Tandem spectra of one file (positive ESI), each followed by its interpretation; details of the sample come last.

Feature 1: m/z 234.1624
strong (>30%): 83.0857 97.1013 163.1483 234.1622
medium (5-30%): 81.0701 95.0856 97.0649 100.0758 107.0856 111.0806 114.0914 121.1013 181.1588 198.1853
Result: Tentatively 12-chlorododecanamide, NC(=O)CCCCCCCCCCCCl or a related isomer (C12H24ClNO, [M+H]+). tR 590 s.
Structure candidates for C12H24ClNO [M+H]+, most likely first: 12-chlorododecanamide, NC(=O)CCCCCCCCCCCCl, p=68% | not listed, p=32%
Fragment ions: 81.0701 = C6H9+ | 83.0857 = C6H11+ | 95.0856 = C7H11+ | 97.0649 = C6H9O+ | 97.1013 = C7H13+ | 100.0758 = C5H10NO+ | 107.0856 = C8H11+ | 111.0806 = C7H11O+ | 114.0914 = C6H12NO+ | 121.1013 = C9H13+ | 198.1853 = C12H24NO+ (HCl lost) | 234.1622 = C12H25ClNO+ (precursor)

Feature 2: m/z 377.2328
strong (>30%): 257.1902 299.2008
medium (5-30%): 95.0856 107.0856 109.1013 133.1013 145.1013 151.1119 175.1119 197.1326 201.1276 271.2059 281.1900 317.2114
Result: Likely formula C22H32O5 ([M+H]+, ion C22H33O5+). tR 601 s.
Fragment ions: 95.0856 = C7H11+ | 107.0856 = C8H11+ | 109.1013 = C8H13+ | 133.1013 = C10H13+ | 145.1013 = C11H13+ | 151.1119 = C10H15O+ | 175.1119 = C12H15O+ | 197.1326 = C15H17+ | 201.1276 = C14H17O+ | 257.1902 = C18H25O+ | 271.2059 = C19H27O+ | 281.1900 = C20H25O+ (C2H8O4 lost) | 299.2008 = C20H27O2+ (C2H6O3 lost) | 317.2114 = C20H29O3+ (C2H4O2 lost)

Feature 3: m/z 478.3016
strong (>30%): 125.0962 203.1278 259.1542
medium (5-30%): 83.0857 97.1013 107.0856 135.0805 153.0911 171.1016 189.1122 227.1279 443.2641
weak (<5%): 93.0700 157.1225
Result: Best ion formula, uncertain: C23H44NO9+. tR 602 s.
Fragment ions: 83.0857 = C6H11+ | 97.1013 = C7H13+ | 107.0856 = C8H11+ | 125.0962 = C8H13O+ | 135.0805 = C9H11O+ | 153.0911 = C9H13O2+ | 157.1225 = C9H17O2+ | 171.1016 = C9H15O3+ | 189.1122 = C9H17O4+ | 203.1278 = C10H19O4+ | 227.1279 = C12H19O4+ | 259.1542 = C13H23O5+ | 443.2641 = C23H39O8+ (H2O + NH3 lost)

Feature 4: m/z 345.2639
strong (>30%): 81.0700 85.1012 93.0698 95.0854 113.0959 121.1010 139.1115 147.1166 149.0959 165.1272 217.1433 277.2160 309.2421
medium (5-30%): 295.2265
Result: A weak lead: FA 18:1;O3 methyl ester, C19H36O5, [M+H]+. tR 605 s.
Fragment ions: 81.0700 = C6H9+ | 85.1012 = C6H13+ | 93.0698 = C7H9+ | 95.0854 = C7H11+ | 113.0959 = C7H13O+ | 121.1010 = C9H13+ | 139.1115 = C9H15O+ | 147.1166 = C11H15+ | 149.0959 = C10H13O+ | 165.1272 = C11H17O+ | 217.1433 = C11H21O4+ | 277.2160 = C18H29O2+ (CH8O3 lost) | 295.2265 = C18H31O3+ (CH6O2 lost) | 309.2421 = C19H33O3+ (2 H2O lost)

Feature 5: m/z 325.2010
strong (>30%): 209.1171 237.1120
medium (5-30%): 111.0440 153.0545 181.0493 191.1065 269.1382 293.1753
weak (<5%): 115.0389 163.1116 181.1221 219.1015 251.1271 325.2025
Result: Likely formula C18H28O5 ([M+H]+, ion C18H29O5+). tR 607 s.
Fragment ions: 111.0440 = C6H7O2+ | 153.0545 = C8H9O3+ | 181.0493 = C9H9O4+ | 191.1065 = C12H15O2+ | 209.1171 = C12H17O3+ | 237.1120 = C13H17O4+ (C5H12O lost) | 269.1382 = C14H21O5+ (C4H8 lost) | 293.1753 = C17H25O4+ (CH4O lost) | 325.2025 = C18H29O5+ (precursor)

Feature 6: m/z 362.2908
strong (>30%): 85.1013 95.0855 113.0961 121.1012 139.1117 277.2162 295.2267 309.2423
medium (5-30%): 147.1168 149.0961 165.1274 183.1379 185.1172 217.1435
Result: Ranked ion formulas (unconfirmed): C19H40NO5+ (score 0.84, explains 100%). If C19H40NO5+: fragments: 309.2423 C19H33O3+, 295.2267 C18H31O3+, 277.2162 C18H29O2+, 217.1435 C11H21O4+, 185.1172 C10H17O3+, 183.1379 C11H19O2+, 165.1274 C11H17O+, 149.0961 C10H13O+, 147.1168 C11H15+, 139.1117 C9H15O+, 121.1012 C9H13+, 113.0961 C7H13O+, 95.0855 C7H11+, 85.1013 C6H13+. tR 607 s.

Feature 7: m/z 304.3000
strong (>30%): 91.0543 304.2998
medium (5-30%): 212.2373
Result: Benzododecinium, CCCCCCCCCCCC[N+](C)(C)Cc1ccccc1 or a close isomer (C21H38N, [M]+). Likely class: Benzene and substituted derivatives. tR 608 s.
Structure candidates for C21H38N [M]+, most likely first: Benzododecinium, CCCCCCCCCCCC[N+](C)(C)Cc1ccccc1, p=97% | not listed, p=3%
Fragment ions: 91.0543 = C7H7+ | 212.2373 = C14H30N+ (C7H8 lost) | 304.2998 = C21H38N+ (precursor)

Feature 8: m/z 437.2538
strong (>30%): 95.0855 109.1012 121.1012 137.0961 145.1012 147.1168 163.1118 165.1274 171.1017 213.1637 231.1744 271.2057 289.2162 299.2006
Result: Likely formula C24H36O7 ([M+H]+, ion C24H37O7+). tR 610 s.
Fragment ions: 95.0855 = C7H11+ | 109.1012 = C8H13+ | 121.1012 = C9H13+ | 137.0961 = C9H13O+ | 145.1012 = C11H13+ | 147.1168 = C11H15+ | 163.1118 = C11H15O+ | 165.1274 = C11H17O+ | 171.1017 = C9H15O3+ | 213.1637 = C16H21+ | 231.1744 = C16H23O+ | 271.2057 = C19H27O+ | 289.2162 = C19H29O2+ | 299.2006 = C20H27O2+

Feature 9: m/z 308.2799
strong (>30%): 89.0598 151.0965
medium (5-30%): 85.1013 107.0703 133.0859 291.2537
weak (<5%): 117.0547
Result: Tentatively 2-[2-(2-decoxyethoxy)ethoxy]ethanol, CCCCCCCCCCOCCOCCOCCO or a related isomer (C16H34O4, [M+NH4]+). tR 622 s.
Structure candidates for C16H34O4 [M+NH4]+, most likely first: 2-[2-(2-decoxyethoxy)ethoxy]ethanol, CCCCCCCCCCOCCOCCOCCO, p=56% | 2-[2-[2-(8-methylnonoxy)ethoxy]ethoxy]ethanol, CC(C)CCCCCCCOCCOCCOCCO, p=11% | not listed, p=33%
Fragment ions: 85.1013 = C6H13+ | 107.0703 = C4H11O3+ | 151.0965 = C6H15O4+ | 291.2537 = C16H35O4+ (NH3 lost)

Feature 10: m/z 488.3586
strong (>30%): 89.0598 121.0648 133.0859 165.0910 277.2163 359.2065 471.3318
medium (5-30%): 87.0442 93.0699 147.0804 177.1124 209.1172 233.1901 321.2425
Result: [M+NH4]+ of C26H46O7, probably CC(C)(C)CC(C)(C)c1ccc(OCCOCCOCCOCCOCCOCCO)cc1. tR 626 s.
Structure candidates for C26H46O7 [M+NH4]+, most likely first: CC(C)(C)CC(C)(C)c1ccc(OCCOCCOCCOCCOCCOCCO)cc1, p=78% | not listed, p=22%
Fragment ions: 87.0442 = C4H7O2+ | 93.0699 = C7H9+ | 121.0648 = C8H9O+ | 147.0804 = C10H11O+ | 165.0910 = C10H13O2+ | 209.1172 = C12H17O3+ | 233.1901 = C16H25O+ from *CCOc1ccc(C(C)(C)CC(C)(C)C)cc1 | 359.2065 = C18H31O7+ from *c1ccc(OCCOCCOCCOCCOCCOCCO)cc1 | 471.3318 = C26H47O7+ (NH3 lost)

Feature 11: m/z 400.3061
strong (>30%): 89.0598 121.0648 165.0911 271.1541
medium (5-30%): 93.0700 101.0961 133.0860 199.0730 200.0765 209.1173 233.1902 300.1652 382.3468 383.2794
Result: Tentatively Triton X-45(n=4), CC(C)(C)CC(C)(C)c1ccc(OCCOCCOCCOCCO)cc1 or a related isomer (C22H38O5, [M+NH4]+). tR 627 s.
Structure candidates for C22H38O5 [M+NH4]+, most likely first: Triton X-45(n=4), CC(C)(C)CC(C)(C)c1ccc(OCCOCCOCCOCCO)cc1, p=35% | not listed, p=65%
Fragment ions: 93.0700 = C7H9+ | 101.0961 = C6H13O+ | 121.0648 = C8H9O+ | 165.0911 = C10H13O2+ | 209.1173 = C12H17O3+ | 271.1541 = C14H23O5+ | 383.2794 = C22H39O5+ (NH3 lost)

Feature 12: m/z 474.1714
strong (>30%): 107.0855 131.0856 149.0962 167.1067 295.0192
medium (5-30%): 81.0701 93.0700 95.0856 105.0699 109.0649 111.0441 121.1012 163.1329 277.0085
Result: Ranked ion formulas (unconfirmed): C31H24NO4+ (score 0.10, explains 86%). By mass alone: 167.1067 C10H15O2+, 163.1329 C8H19O3+, 149.0962 C10H13O+, 131.0856 C10H11+, 121.1012 C9H13+, 111.0441 C6H7O2+, 109.0649 C7H9O+, 107.0855 C8H11+, 105.0699 C8H9+, 95.0856 C7H11+, 93.0700 C7H9+, 81.0701 C6H9+. tR 629 s.

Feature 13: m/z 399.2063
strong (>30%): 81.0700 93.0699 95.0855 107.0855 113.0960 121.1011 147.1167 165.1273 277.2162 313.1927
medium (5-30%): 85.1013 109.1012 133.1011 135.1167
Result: Ranked ion formulas (unconfirmed): C22H33NaO3P+ (score 0.15, explains 100%). By mass alone: 165.1273 C11H17O+, 147.1167 C11H15+, 135.1167 C10H15+, 133.1011 C10H13+, 121.1011 C9H13+, 113.0960 C7H13O+, 109.1012 C8H13+, 107.0855 C8H11+, 95.0855 C7H11+, 93.0699 C7H9+, 85.1013 C6H13+, 81.0700 C6H9+. tR 631 s.

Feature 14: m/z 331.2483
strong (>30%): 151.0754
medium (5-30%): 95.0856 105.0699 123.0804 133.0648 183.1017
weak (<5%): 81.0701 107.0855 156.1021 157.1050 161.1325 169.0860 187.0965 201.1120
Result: Likely formula C18H34O5 ([M+H]+, ion C18H35O5+). tR 633 s.
Fragment ions: 81.0701 = C6H9+ | 95.0856 = C7H11+ | 105.0699 = C8H9+ | 123.0804 = C8H11O+ | 133.0648 = C9H9O+ | 151.0754 = C9H11O2+ | 201.1120 = C10H17O4+

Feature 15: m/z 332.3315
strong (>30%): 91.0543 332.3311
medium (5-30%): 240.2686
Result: Benzyl-dimethyl-tetradecylammonium, CCCCCCCCCCCCCC[N+](C)(C)Cc1ccccc1 or a close isomer (C23H42N, [M]+). Likely class: Benzene and substituted derivatives. tR 634 s.
Structure candidates for C23H42N [M]+, most likely first: Benzyl-dimethyl-tetradecylammonium, CCCCCCCCCCCCCC[N+](C)(C)Cc1ccccc1, p=97% | not listed, p=3%
Fragment ions: 91.0543 = C7H7+ | 240.2686 = C16H34N+ (C7H8 lost) | 332.3311 = C23H42N+ (precursor)

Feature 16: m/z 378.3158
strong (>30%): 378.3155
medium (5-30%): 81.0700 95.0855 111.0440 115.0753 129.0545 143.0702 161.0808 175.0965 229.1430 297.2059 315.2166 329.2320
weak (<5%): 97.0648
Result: By mass alone: 161.0808 C7H13O4+, 143.0702 C7H11O3+, 129.0545 C6H9O3+, 115.0753 C6H11O2+, 111.0440 C6H7O2+, 97.0648 C6H9O+, 95.0855 C7H11+, 81.0700 C6H9+. tR 636 s.

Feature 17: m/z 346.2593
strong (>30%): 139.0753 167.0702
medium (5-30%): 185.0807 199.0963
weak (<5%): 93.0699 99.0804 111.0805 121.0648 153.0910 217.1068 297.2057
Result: Likely formula C18H32O5 ([M+NH4]+, ion C18H36NO5+). tR 638 s.
Fragment ions: 93.0699 = C7H9+ | 111.0805 = C7H11O+ | 121.0648 = C8H9O+ | 139.0753 = C8H11O2+ | 167.0702 = C9H11O3+ | 185.0807 = C9H13O4+

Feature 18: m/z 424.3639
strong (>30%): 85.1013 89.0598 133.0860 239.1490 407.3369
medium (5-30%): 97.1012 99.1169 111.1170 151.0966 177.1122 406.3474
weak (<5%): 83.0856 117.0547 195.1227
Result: Likely Laureth-5, CCCCCCCCCCCCOCCOCCOCCOCCOCCO or a close isomer (C22H46O6, [M+NH4]+). tR 640 s.
Structure candidates for C22H46O6 [M+NH4]+, most likely first: Laureth-5, CCCCCCCCCCCCOCCOCCOCCOCCOCCO, p=80% | not listed, p=20%
Fragment ions: 83.0856 = C6H11+ | 85.1013 = C6H13+ | 97.1012 = C7H13+ | 99.1169 = C7H15+ | 111.1170 = C8H15+ | 117.0547 = C5H9O3+ | 151.0966 = C6H15O4+ | 195.1227 = C8H19O5+ | 239.1490 = C10H23O6+ | 407.3369 = C22H47O6+ (NH3 lost)

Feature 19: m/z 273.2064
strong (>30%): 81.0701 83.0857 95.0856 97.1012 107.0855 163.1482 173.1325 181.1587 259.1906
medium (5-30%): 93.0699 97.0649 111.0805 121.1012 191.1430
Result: Likely formula C15H28O4 ([M+H]+, ion C15H29O4+). tR 641 s.
Structure candidates for C15H28O4 [M+H]+, most likely first: Dimethyl brassylate, COC(=O)CCCCCCCCCCCC(=O)OC, p=15% | not listed, p=85%
Fragment ions: 81.0701 = C6H9+ | 83.0857 = C6H11+ | 93.0699 = C7H9+ | 95.0856 = C7H11+ | 97.0649 = C6H9O+ | 97.1012 = C7H13+ | 107.0855 = C8H11+ | 111.0805 = C7H11O+ | 121.1012 = C9H13+ | 163.1482 = C12H19+ | 173.1325 = C13H17+ | 181.1587 = C12H21O+ (C3H8O3 lost) | 191.1430 = C13H19O+ (C2H10O3 lost) | 259.1906 = C14H27O4+ (CH2 lost)

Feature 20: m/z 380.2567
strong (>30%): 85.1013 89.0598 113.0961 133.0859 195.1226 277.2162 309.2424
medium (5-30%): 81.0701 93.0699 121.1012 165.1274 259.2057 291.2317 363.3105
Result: Ranked ion formulas (unconfirmed): C18H39NO5P+ (score 0.55, explains 94%). The first would be C18H38NO5P as [M+H]+. If C18H39NO5P+: fragment formulas: 277.2162 C18H29O2+, 165.1274 C11H17O+, 121.1012 C9H13+, 113.0961 C7H13O+, 93.0699 C7H9+, 85.1013 C6H13+, 81.0701 C6H9+. tR 642 s.

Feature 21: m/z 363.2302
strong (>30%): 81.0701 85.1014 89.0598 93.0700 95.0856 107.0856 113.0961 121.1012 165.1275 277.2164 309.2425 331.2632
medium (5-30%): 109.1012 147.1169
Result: By mass alone: 165.1275 C11H17O+, 147.1169 C11H15+, 121.1012 C9H13+, 113.0961 C7H13O+, 109.1012 C8H13+, 107.0856 C8H11+, 95.0856 C7H11+, 93.0700 C7H9+, 89.0598 C4H9O2+, 85.1014 C6H13+, 81.0701 C6H9+. Often a marker: 89.0598 (polyethylene glycol unit); isomers are possible. tR 643 s.

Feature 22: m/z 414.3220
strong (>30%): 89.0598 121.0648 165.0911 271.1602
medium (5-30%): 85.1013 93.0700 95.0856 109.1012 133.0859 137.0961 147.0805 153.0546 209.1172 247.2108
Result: Composition C23H44NO5+; not identified further. tR 644 s.
Fragment ions: 85.1013 = C6H13+ | 93.0700 = C7H9+ | 95.0856 = C7H11+ | 109.1012 = C8H13+ | 121.0648 = C8H9O+ | 137.0961 = C9H13O+ | 147.0805 = C10H11O+ | 153.0546 = C8H9O3+ | 165.0911 = C10H13O2+ | 209.1172 = C12H17O3+

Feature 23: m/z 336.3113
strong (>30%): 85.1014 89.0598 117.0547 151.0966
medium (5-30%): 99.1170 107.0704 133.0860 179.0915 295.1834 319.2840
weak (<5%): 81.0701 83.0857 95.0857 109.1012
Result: Tentatively Triethylene Glycol Monododecyl Ether, CCCCCCCCCCCCOCCOCCOCCO or a related isomer (C18H38O4, [M+NH4]+). tR 644 s.
Structure candidates for C18H38O4 [M+NH4]+, most likely first: Triethylene Glycol Monododecyl Ether, CCCCCCCCCCCCOCCOCCOCCO, p=69% | 2-[2-[2-(10-methylundecoxy)ethoxy]ethoxy]ethanol, CC(C)CCCCCCCCCOCCOCCOCCO, p=6% | 2-[2-[2-(3-methylundecoxy)ethoxy]ethoxy]ethanol, CCCCCCCCC(C)CCOCCOCCOCCO, p=5% | 2-[2-[2-(9-methylundecoxy)ethoxy]ethoxy]ethanol, CCC(C)CCCCCCCCOCCOCCOCCO, p=4% | 2-[2-[2-(5-methylundecoxy)ethoxy]ethoxy]ethanol, CCCCCCC(C)CCCCOCCOCCOCCO, p=3% | not listed, p=13%
Fragment ions: 81.0701 = C6H9+ | 83.0857 = C6H11+ | 85.1014 = C6H13+ | 95.0857 = C7H11+ | 99.1170 = C7H15+ | 107.0704 = C4H11O3+ | 109.1012 = C8H13+ | 117.0547 = C5H9O3+ | 151.0966 = C6H15O4+ | 319.2840 = C18H39O4+ (NH3 lost)

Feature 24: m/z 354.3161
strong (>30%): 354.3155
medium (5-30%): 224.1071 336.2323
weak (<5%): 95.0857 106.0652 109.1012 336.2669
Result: By mass alone: 106.0652 C7H8N+, 95.0857 C7H11+. tR 644 s.

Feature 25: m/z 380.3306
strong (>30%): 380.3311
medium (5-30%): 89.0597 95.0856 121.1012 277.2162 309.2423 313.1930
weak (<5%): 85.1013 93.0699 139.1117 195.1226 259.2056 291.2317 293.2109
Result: By mass alone: 139.1117 C9H15O+, 121.1012 C9H13+, 95.0856 C7H11+, 93.0699 C7H9+, 89.0597 C4H9O2+, 85.1013 C6H13+. Often a marker: 89.0597 (polyethylene glycol unit); isomers are possible. tR 645 s.

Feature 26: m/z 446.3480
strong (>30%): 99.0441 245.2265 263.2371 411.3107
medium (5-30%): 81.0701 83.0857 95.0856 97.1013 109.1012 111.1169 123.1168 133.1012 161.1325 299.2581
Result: Best ion formula, uncertain: C24H48NO6+. The call may need more than this one scan. tR 651 s.
Fragment ions: 81.0701 = C6H9+ | 83.0857 = C6H11+ | 95.0856 = C7H11+ | 97.1013 = C7H13+ | 99.0441 = C5H7O2+ | 109.1012 = C8H13+ | 111.1169 = C8H15+ | 123.1168 = C9H15+ | 133.1012 = C10H13+ | 161.1325 = C12H17+ | 245.2265 = C18H29+ | 299.2581 = C18H35O3+ | 411.3107 = C24H43O5+ (H2O + NH3 lost)

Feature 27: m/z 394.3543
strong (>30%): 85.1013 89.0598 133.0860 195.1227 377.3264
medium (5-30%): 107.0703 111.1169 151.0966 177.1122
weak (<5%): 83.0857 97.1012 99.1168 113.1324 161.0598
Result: Mass differences fit NH3 to 377.3264. By mass alone: 151.0966 C6H15O4+, 133.0860 C6H13O3+, 111.1169 C8H15+, 107.0703 C4H11O3+, 89.0598 C4H9O2+, 85.1013 C6H13+. Often a marker: 133.0860 (polyethylene glycol unit), 89.0598 (polyethylene glycol unit); isomers are possible. tR 652 s.

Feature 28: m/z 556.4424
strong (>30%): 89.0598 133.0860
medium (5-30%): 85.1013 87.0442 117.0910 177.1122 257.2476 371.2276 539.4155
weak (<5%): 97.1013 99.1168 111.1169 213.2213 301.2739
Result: Tentatively Octaethylene glycol monododecyl ether, CCCCCCCCCCCCOCCOCCOCCOCCOCCOCCOCCOCCO or a related isomer (C28H58O9, [M+NH4]+). tR 653 s.
Structure candidates for C28H58O9 [M+NH4]+, most likely first: Octaethylene glycol monododecyl ether, CCCCCCCCCCCCOCCOCCOCCOCCOCCOCCOCCOCCO, p=58% | not listed, p=42%
Fragment ions: 85.1013 = C6H13+ | 87.0442 = C4H7O2+ | 89.0598 = C4H9O2+ | 117.0910 = C6H13O2+ | 133.0860 = C6H13O3+ | 177.1122 = C8H17O4+ | 257.2476 = C16H33O2+ | 301.2739 = C18H37O3+ | 371.2276 = C16H35O9+ | 539.4155 = C28H59O9+ (NH3 lost)

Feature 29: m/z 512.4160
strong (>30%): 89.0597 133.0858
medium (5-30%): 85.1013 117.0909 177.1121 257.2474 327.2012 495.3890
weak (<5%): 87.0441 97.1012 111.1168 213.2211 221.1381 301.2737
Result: Tentatively Dodecylheptaglycol, CCCCCCCCCCCCOCCOCCOCCOCCOCCOCCOCCO or a related isomer (C26H54O8, [M+NH4]+). Likely class: Organooxygen compounds. tR 653 s.
Structure candidates for C26H54O8 [M+NH4]+, most likely first: Dodecylheptaglycol, CCCCCCCCCCCCOCCOCCOCCOCCOCCOCCOCCO, p=56% | not listed, p=44%
Fragment ions: 85.1013 = C6H13+ | 89.0597 = C4H9O2+ | 97.1012 = C7H13+ | 117.0909 = C6H13O2+ | 133.0858 = C6H13O3+ | 177.1121 = C8H17O4+ | 257.2474 = C16H33O2+ | 327.2012 = C14H31O8+ | 495.3890 = C26H55O8+ (NH3 lost)

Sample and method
Source given for the study: environmental samples
Mass spectrometer: Q Exactive
Preparation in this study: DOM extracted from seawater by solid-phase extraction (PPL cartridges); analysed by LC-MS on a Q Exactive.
Method: Q Exactive LC-MS
Material: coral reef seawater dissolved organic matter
Extract: solid-phase extraction (PPL)
Setting: coral reef
Study: DOM - Curacao Coral Reef
